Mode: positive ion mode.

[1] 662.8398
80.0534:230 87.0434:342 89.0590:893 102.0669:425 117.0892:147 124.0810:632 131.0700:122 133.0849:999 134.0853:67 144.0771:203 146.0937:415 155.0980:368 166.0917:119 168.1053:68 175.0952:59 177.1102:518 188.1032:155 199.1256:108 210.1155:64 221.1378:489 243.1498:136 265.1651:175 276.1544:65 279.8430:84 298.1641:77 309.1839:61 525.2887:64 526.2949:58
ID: By mass alone: 89.0590 C4H9O2+, 87.0434 C4H7O2+. Commonly read as 89.0590 (polyethylene glycol unit), though other structures fit. RT = 4.6 min

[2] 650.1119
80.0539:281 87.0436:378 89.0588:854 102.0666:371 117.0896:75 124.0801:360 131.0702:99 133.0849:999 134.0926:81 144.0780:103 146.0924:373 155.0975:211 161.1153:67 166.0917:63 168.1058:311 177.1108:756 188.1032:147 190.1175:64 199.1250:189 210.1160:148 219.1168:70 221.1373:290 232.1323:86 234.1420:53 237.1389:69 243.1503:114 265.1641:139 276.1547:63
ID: By mass alone: 89.0588 C4H9O2+, 87.0436 C4H7O2+. Commonly read as 89.0588 (polyethylene glycol unit), though other structures fit. RT = 4.6 min

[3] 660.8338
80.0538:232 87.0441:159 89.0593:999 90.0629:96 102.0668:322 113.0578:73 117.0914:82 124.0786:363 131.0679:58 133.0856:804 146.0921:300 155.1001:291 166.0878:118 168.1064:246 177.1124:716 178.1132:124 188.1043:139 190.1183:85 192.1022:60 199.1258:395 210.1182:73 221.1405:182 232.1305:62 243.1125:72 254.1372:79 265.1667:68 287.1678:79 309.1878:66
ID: By mass alone: 117.0914 C6H13O2+, 89.0593 C4H9O2+, 87.0441 C4H7O2+. Commonly read as 89.0593 (polyethylene glycol unit), though other structures fit. RT = 4.6 min

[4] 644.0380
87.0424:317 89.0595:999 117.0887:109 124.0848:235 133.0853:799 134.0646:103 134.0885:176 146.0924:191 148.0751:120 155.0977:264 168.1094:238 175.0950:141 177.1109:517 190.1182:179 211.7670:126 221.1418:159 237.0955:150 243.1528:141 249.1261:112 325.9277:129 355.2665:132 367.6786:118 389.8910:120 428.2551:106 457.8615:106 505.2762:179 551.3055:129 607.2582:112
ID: By mass alone: 89.0595 C4H9O2+. Commonly read as 89.0595 (polyethylene glycol unit), though other structures fit. RT = 4.7 min

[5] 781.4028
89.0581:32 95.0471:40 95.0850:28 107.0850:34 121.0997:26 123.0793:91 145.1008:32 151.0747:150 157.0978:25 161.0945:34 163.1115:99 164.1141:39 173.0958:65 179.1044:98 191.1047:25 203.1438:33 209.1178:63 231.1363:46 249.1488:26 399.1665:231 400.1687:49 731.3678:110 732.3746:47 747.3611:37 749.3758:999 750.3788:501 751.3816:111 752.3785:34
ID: [M+H]+ of C41H56N4O11; best candidate, uncertain: 25-O-Desacetyl rifabutin, COC1C=COC2(C)Oc3c(C)c(O)c4c(O)c(c(C=NN5CCN(C)CC5)c(O)c4c3C2=O)NC(=O)C(C)=CC=CC(C)C(O)C(C)C(O)C(C)C(O)C1C. RT = 4.8 min.
Structure candidates for C41H56N4O11 [M+H]+, most likely first: 0.67 25-O-Desacetyl rifabutin, COC1C=COC2(C)Oc3c(C)c(O)c4c(O)c(c(C=NN5CCN(C)CC5)c(O)c4c3C2=O)NC(=O)C(C)=CC=CC(C)C(O)C(C)C(O)C(C)C(O)C1C; 0.33 other
Peak formulas, by exact mass: 123.0793 C8H11O+; 151.0747 C9H11O2+; 163.1115 C11H15O+; 173.0958 C12H13O+; 209.1178 C12H17O3+; 731.3678 C40H51N4O9+ (CH6O2 lost); 749.3758 C40H53N4O10+ (CH4O lost); 750.3788 C40H54N4O10+•

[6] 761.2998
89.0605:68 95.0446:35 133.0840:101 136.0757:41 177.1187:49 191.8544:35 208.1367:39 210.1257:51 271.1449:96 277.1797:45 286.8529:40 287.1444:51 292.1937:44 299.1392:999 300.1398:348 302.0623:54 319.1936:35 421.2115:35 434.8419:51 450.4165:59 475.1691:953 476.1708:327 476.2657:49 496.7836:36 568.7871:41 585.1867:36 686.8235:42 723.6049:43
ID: [M+H]+ of C39H44N4O12; a weak lead is Bilirubin glucuronide, C=CC1=C(C)C(=Cc2[nH]c(Cc3[nH]c(C=C4NC(=O)C(C)=C4C=C)c(C)c3CCC(=O)O)c(CCC(=O)OC3OC(C(=O)O)C(O)C(O)C3O)c2C)NC1=O or something close to it. Class: Tetrapyrroles and derivatives. RT = 5.0 min.
Structure candidates for C39H44N4O12 [M+H]+, most likely first: 0.23 Bilirubin glucuronide, C=CC1=C(C)C(=Cc2[nH]c(Cc3[nH]c(C=C4NC(=O)C(C)=C4C=C)c(C)c3CCC(=O)O)c(CCC(=O)OC3OC(C(=O)O)C(O)C(O)C3O)c2C)NC1=O; 0.21 mono(glucosyluronic acid)bilirubin, C=CC1=C(C)C(=Cc2[nH]c(Cc3[nH]c(C=C4NC(=O)C(C)=C4C=C)c(C)c3CCC(=O)OC3OC(C(=O)O)C(O)C(O)C3O)c(CCC(=O)O)c2C)NC1=O; 0.03 C=CC1=C(C)C(=Cc2[nH]c(Cc3[nH]c(C=C4NC(=O)C(C)=C4C=C)c(C)c3CCC(=O)O)c(CCC(=O)OC3C(O)C(O)OC(C(=O)O)C3O)c2C)NC1=O; 0.03 C=CC1=C(C)C(=Cc2[nH]c(Cc3[nH]c(C=C4NC(=O)C(C)=C4C=C)c(C)c3CCC(=O)O)c(CCC(=O)OC3C(O)OC(C(=O)O)C(O)C3O)c2C)NC1=O; 0.50 other
Peak formulas, by exact mass: 89.0605 C4H9O2+; 136.0757 C8H10NO+; 271.1449 C16H19N2O2+; 277.1797 C17H25O3+; 287.1444 C9H23N2O8+; 299.1392 C17H19N2O3+; 302.0623 C10H12N3O8+

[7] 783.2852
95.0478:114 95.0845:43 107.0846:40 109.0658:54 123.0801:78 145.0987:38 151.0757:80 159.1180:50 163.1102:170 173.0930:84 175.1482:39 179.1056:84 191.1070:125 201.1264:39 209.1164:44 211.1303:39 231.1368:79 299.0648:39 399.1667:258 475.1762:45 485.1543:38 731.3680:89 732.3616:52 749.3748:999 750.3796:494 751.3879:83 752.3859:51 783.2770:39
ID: Ion formula probably C39H44N4NaO12+. Another ion of the same compound would help confirm this. Some main peaks are unassigned, so the spectrum may be mixed. RT = 5.1 min

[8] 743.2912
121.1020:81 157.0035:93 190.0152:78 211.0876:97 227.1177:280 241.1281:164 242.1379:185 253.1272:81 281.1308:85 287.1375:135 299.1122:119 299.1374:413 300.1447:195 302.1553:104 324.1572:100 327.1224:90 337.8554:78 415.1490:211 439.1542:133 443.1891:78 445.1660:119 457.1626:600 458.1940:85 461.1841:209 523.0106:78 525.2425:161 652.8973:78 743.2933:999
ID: Ion formula probably C39H43N4O11+. Class: Tetrapyrroles and derivatives. RT = 5.1 min.
Peak formulas, by exact mass: 227.1177 C14H15N2O+; 242.1379 C12H20NO4+; 253.1272 C10H21O7+; 281.1308 C22H17+; 287.1375 C16H19N2O3+; 299.1374 C17H19N2O3+; 300.1447 C14H22NO6+; 302.1553 C9H24N3O8+; 415.1490 C21H23N2O7+; 439.1542 C28H23O5+; 743.2933 C39H43N4O11+ precursor

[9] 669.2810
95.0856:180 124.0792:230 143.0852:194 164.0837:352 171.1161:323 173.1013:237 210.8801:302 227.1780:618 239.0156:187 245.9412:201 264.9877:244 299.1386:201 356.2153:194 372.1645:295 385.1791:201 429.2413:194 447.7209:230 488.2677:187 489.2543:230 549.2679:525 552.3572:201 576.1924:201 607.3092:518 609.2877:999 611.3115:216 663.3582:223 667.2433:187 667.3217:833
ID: By mass alone: 171.1161 C13H15+, 143.0852 C11H11+, 95.0856 C7H11+. RT = 5.8 min

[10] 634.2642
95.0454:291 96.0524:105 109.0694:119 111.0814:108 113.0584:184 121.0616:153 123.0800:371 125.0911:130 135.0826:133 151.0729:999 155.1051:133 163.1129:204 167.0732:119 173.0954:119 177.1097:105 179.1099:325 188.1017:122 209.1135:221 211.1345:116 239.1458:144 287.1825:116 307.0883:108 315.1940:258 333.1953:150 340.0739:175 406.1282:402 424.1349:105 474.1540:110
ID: Ion formula probably C34H37N5NaO6+. RT = 6.1 min.
Peak formulas, by exact mass: 121.0616 C6H10NaO+; 123.0800 C8H11O+; 151.0729 C7H12NaO2+; 167.0732 C12H9N+•; 173.0954 C12H13O+; 188.1017 C7H14N3O3+; 211.1345 C15H17N+•; 333.1953 C22H25N2O+

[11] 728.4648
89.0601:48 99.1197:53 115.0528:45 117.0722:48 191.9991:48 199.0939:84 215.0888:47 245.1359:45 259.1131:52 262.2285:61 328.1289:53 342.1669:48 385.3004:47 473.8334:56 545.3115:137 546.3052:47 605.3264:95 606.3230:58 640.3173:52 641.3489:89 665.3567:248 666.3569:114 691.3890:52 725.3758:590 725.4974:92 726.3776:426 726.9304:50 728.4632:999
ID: By mass alone: 89.0601 C4H9O2+. RT = 6.4 min

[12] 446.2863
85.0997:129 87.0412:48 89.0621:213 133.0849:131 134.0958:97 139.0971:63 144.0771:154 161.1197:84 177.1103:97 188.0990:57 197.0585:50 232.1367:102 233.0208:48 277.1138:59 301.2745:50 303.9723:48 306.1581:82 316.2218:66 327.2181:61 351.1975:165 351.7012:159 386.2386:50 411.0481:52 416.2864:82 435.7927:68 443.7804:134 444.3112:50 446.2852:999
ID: By mass alone: 139.0971 C6H11N4+, 134.0958 C9H12N+. RT = 6.5 min

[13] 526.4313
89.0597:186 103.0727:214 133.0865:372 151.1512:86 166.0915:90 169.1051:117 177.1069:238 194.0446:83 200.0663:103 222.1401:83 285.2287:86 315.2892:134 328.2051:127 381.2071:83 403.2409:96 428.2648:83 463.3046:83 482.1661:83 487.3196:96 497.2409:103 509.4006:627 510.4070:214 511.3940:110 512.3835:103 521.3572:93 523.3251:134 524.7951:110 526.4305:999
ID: Ion formula probably C27H60NO8+. This scan alone may not settle the call. RT = 6.7 min

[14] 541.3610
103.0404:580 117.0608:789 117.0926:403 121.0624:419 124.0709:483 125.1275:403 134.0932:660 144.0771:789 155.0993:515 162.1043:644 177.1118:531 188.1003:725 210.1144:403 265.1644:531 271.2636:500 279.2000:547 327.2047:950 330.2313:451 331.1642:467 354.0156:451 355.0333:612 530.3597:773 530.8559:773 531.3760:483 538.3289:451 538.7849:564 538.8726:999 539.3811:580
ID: Ion formula probably C28H55NaO6P+. Another ion of the same compound would help confirm this. RT = 6.8 min

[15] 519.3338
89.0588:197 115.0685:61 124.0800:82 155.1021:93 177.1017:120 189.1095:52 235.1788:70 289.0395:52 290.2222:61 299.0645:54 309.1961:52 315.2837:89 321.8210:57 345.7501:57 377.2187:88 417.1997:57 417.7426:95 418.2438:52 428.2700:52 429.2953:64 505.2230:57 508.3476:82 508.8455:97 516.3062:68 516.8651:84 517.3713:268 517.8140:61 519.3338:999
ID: Neutral losses: C3H9NO2 to 428.2700. By mass alone: 89.0588 C4H9O2+. Commonly read as 89.0588 (polyethylene glycol unit), though other structures fit. RT = 6.8 min

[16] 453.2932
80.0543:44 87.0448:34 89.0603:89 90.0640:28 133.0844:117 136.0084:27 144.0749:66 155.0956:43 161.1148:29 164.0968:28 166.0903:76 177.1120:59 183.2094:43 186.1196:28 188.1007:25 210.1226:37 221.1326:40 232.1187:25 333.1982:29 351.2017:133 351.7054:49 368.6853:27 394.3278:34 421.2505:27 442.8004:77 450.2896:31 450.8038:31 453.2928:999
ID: By mass alone: 89.0603 C4H9O2+, 87.0448 C4H7O2+. Commonly read as 89.0603 (polyethylene glycol unit), though other structures fit. RT = 6.8 min

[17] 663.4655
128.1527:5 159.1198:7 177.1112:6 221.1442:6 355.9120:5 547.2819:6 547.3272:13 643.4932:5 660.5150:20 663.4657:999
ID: The ion is C33H68NaO11+. Another ion of the same compound would help confirm this. RT = 6.9 min

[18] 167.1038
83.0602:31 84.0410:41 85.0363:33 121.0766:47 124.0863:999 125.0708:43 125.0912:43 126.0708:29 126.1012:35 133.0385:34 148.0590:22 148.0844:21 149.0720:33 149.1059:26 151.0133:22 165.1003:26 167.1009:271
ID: By mass alone: 124.0863 C6H10N3+. Candidate ion formulas, none certain: C6H11N6+ 0.17. RT = 9.5 min

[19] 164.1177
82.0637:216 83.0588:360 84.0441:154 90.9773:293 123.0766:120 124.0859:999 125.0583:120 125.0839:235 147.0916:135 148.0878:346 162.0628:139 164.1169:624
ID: The ion is C9H14N3+. This scan alone may not settle the call. RT = 9.7 min

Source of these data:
Organism: Homo sapiens
MS platform: maXis impact HD
Preparation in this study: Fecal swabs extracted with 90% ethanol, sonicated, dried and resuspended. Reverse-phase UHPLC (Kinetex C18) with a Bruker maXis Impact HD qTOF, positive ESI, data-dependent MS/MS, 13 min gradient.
Extract: 90% ethanol-water
Method: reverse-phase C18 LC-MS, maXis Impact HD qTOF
Material: stool (fecal swab)
Title: American Gut Phase 1 - Metabolomics
Tags: human, stool, fecal, metabolome
